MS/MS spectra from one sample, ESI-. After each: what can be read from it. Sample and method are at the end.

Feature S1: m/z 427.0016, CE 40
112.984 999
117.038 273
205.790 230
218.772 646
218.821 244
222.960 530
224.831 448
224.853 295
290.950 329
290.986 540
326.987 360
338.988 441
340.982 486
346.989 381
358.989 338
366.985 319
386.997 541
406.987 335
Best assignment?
Likely inorganic or metal-containing ion. Confidence 0.65. The spectrum may be mixed. RT 435 s.

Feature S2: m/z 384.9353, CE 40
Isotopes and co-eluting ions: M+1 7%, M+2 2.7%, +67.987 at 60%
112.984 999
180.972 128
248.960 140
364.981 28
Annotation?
Reads as salt cluster ion (C6O6F9Na2-). Confidence 0.96. RT 435 s.

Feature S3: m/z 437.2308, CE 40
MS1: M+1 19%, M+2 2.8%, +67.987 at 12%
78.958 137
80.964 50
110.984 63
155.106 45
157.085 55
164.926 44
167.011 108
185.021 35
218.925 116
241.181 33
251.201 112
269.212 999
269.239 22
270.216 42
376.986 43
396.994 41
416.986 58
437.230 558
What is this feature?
Ion formula probably C20H38O8P-. Another ion of the same compound would help confirm this. RT 436 s.

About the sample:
Organism: Edwardsiella tarda
Acquired on: Agilent 6470A
Preparation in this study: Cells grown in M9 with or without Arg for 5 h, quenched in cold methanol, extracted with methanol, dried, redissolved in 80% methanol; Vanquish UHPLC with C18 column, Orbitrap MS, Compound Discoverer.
Sample metadata: material: Bacterial cells; treatment: exogenous L-arginine; time: 5 h; medium: M9 minimal medium; strain: ATCC 15947
Title: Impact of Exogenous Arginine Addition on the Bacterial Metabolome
